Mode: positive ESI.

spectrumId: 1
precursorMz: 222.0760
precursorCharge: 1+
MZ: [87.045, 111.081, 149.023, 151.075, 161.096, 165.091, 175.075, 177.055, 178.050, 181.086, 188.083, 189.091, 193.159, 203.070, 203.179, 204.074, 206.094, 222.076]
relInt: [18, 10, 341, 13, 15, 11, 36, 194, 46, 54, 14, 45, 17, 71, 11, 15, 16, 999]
ion: ["C4H7O2+", null, "C8H5O3+ (loss of C3H7NO)", null, null, null, null, "C10H9O3+ (loss of CH3NO)", "C9H8NO3+ (loss of C2H4O)", null, null, null, null, null, null, null, null, "precursor"]
Call: Tentative composition C11H12NO4+. Elutes at 33.2 min.

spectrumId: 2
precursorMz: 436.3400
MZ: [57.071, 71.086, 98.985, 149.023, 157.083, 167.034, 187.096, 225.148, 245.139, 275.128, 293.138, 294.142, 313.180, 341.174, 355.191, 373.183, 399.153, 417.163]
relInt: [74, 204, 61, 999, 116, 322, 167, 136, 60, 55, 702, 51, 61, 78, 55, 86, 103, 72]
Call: Fragments with one fitting formula: 71.086 C5H11+, 57.071 C4H9+. Elutes at 33.0 min.

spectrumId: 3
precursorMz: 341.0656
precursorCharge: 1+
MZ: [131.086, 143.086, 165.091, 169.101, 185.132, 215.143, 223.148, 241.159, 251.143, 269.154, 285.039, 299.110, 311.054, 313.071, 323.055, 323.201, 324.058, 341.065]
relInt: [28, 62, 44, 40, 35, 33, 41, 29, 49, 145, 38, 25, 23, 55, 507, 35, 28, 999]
ion: [null, null, null, null, null, null, null, null, null, null, "C15H9O6+ (loss of C3H4O)", null, null, "C17H13O6+ (loss of CO)", "C18H11O6+ (loss of H2O)", null, null, "precursor"]
Call: Tentative composition C18H13O7+. Elutes at 32.9 min.

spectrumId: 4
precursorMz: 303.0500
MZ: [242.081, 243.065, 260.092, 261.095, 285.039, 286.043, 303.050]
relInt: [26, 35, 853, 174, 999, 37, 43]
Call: The ion is C15H11O7+. Elutes at 33.4 min.

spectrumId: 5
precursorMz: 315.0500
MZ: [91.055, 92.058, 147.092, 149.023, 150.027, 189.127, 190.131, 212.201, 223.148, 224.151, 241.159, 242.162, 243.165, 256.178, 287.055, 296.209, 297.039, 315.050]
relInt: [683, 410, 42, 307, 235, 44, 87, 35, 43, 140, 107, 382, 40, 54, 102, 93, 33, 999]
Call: Losses from the precursor: CO to 287.055. Fragments with one fitting formula: 91.055 C7H7+. Possible markers: 91.055 (benzyl or tropylium). Elutes at 33.2 min.

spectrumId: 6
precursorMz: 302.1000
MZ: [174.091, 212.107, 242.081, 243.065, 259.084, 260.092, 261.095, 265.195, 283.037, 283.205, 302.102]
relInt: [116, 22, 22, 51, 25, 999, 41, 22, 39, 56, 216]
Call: Candidate ion formulas, none certain: C14H17NNaO5+ (66% of fragment height). Elutes at 33.1 min.

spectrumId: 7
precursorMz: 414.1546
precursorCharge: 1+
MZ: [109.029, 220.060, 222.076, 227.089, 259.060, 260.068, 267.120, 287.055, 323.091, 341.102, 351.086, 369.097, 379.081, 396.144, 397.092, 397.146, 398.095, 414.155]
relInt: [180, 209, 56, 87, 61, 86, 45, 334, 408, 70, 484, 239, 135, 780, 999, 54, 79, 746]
ion: ["C6H5O2+", "C11H10NO4+", "C11H12NO4+", null, "C14H11O5+", null, null, "C15H11O6+", "C19H15O5+ (loss of C3H9NO2)", "C19H17O6+ (loss of C3H7NO)", "C20H15O6+ (loss of C2H9NO)", "C20H17O7+ (loss of C2H7N)", null, "C22H22NO6+ (loss of H2O)", null, null, null, "precursor"]
Call: Likely formula C22H23NO7 ([M+H]+, ion C22H24NO7+). Elutes at 33.2 min.

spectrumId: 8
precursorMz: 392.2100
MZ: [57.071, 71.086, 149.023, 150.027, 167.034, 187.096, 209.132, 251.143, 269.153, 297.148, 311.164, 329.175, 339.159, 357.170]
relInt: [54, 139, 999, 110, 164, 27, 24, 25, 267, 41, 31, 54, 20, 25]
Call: Fragments with one fitting formula: 71.086 C5H11+, 57.071 C4H9+. Candidate ion formulas, none certain: C20H31N3O3P+ (74% of fragment height). Elutes at 33.3 min.

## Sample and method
Sample origin: Aspergillus nidulans
Instrument: Q Exactive
Study design: Aspergillus nidulans wild type is compared with a strain in which the histone deacetylase RpdA is knocked down, to see how HDAC loss changes the secondary metabolome. Three biological replicates of each strain were extracted with organic solvent.
Preparation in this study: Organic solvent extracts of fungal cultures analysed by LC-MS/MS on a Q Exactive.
Run details: strain: FGSC A4; extract: organic solvent extract; genotype: wild type
Dataset: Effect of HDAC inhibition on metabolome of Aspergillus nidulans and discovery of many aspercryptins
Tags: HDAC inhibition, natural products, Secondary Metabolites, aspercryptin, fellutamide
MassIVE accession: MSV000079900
